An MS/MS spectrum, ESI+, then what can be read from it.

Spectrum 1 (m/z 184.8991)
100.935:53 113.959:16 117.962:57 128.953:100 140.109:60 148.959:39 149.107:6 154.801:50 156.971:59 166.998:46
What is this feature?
Likely inorganic or metal-containing ion. tR 102 s.

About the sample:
Instrument: maXis
Sample: extract: methanol; material: RIBALININE; method: Bruker maXis qTOF, C18, positive ESI, data-dependent MS/MS; run type: standard
Project: Pretwick Phytochemical Library (NIH)
MassIVE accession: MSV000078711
